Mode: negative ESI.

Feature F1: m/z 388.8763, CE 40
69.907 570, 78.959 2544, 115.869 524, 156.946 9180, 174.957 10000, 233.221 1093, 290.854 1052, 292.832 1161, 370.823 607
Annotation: Reads as inorganic or metal-containing ion. Estimated probability 0.80. RT = 17.4 min

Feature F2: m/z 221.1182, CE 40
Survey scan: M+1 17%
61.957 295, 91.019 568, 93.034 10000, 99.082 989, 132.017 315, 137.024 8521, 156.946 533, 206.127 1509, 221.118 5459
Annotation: Tentatively Hexyl salicylate, CCCCCCOC(=O)c1ccccc1O or a related isomer (C13H18O3, [M-H]-). Likely class: Benzene and substituted derivatives. Estimated probability 0.51. RT = 17.4 min.
Peak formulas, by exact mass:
  221.118: C13H17O3- precursor
  137.024: C7H5O3- loss of C6H12
  99.082: C6H11O-
  93.034: C6H5O-
Ranked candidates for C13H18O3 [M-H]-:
  41% Hexyl salicylate, CCCCCCOC(=O)c1ccccc1O
  59% something else

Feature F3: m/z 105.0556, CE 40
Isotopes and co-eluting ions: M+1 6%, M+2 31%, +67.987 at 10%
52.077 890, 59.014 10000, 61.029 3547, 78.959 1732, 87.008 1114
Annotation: Tentatively Diethylene glycol, OCCOCCO or a related isomer (C4H10O3, [M-H]-). Likely class: Organooxygen compounds. Estimated probability 0.51. RT = 17.4 min.
Peak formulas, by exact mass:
  61.029: C2H5O2- loss of C2H4O
  59.014: C2H3O2- loss of C2H6O
Ranked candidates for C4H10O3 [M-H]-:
  46% Diethylene glycol, OCCOCCO
  54% something else

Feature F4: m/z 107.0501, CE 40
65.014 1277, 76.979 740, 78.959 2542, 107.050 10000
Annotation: Composition C7H7O-; not identified further. The spectrum may be mixed. RT = 17.2 min

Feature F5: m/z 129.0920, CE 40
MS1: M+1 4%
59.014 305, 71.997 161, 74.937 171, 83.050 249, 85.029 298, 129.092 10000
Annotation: C7H13O2-; most likely C7H14O2 as [M-H]-. No structure assigned. Estimated probability 0.83. RT = 17.2 min.
Peak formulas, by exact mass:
  129.092: C7H13O2- precursor
  85.029: C4H5O2- loss of C3H8
  83.050: C5H7O- loss of C2H6O
  59.014: C2H3O2- loss of C5H10
Ranked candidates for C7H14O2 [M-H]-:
  32% pentyl acetate, CCCCCOC(C)=O
  68% something else

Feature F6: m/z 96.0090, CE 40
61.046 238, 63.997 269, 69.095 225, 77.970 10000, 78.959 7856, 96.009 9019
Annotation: Best ion formula, uncertain: C4H2NO2-. Much of the strong signal is not assigned to this ion. The spectrum may be mixed. RT = 17.3 min

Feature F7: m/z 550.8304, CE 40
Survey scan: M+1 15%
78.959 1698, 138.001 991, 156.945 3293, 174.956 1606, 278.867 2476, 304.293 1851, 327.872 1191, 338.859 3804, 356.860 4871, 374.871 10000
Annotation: Reads as inorganic or metal-containing ion. Estimated probability 0.80. RT = 17.2 min

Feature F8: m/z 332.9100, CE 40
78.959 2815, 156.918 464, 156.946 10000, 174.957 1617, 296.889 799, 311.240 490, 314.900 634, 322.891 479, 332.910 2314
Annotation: Reads as inorganic or metal-containing ion. Estimated probability 0.80. RT = 17.2 min

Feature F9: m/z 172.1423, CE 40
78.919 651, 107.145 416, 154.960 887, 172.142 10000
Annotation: Composition C10H19O2-; not identified further. The selected precursor is its M+1 isotope peak. RT = 17.2 min

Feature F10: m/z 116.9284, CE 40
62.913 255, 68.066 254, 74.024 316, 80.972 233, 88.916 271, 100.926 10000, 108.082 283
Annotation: Reads as inorganic or metal-containing ion. This scan alone may not settle the call. Estimated probability 0.78. RT = 17.5 min

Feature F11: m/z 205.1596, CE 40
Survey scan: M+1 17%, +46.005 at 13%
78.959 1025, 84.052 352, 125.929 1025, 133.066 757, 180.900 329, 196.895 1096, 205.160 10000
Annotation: Best ion formula, uncertain: C14H21O-. The call may need more than this one scan. RT = 17.3 min

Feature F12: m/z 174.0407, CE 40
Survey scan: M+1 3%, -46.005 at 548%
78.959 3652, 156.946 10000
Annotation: Best ion formula, uncertain: C6H8NO5-. Much of the strong signal is not assigned to this ion. RT = 17.4 min

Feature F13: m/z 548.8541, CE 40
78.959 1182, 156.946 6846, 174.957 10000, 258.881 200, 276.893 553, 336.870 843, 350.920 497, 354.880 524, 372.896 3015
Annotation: Reads as inorganic or metal-containing ion. Estimated probability 0.80. The spectrum may be mixed. RT = 17.3 min

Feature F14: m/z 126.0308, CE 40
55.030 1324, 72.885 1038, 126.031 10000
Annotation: C4H4N3O2-; most likely C4H5N3O2 as [M-H]-. No structure assigned. This scan alone may not settle the call. Estimated probability 0.89. RT = 17.3 min.
Peak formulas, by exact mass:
  126.031: C4H4N3O2- precursor
  55.030: C2H3N2- loss of C2HNO2
Ranked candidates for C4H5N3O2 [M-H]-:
  10% 5-Aminouracil, Nc1c[nH]c(=O)[nH]c1=O
  6% 6-Azathymine, Cc1n[nH]c(=O)[nH]c1=O
  84% something else

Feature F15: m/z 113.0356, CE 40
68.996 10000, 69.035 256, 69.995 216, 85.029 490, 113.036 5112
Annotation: C4H5N2O2-; most likely C4H6N2O2 as [M-H]-. No structure assigned. Much of the strong signal is not assigned to this ion. The spectrum may be mixed. RT = 17.3 min

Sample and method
Acquired on: Thermo Q Exactive HF-X Orbitrap
Preparation in this study: Tissue (10 mg) extracted in 80% methanol with heavy-labelled internal standards; HILIC ZIC-pHILIC pH 9; Q Exactive HF-X, positive/negative polarity switching, full MS; pooled QC injected regularly.
Method: data-dependent MS/MS, negative mode
Run type: pooled QC
This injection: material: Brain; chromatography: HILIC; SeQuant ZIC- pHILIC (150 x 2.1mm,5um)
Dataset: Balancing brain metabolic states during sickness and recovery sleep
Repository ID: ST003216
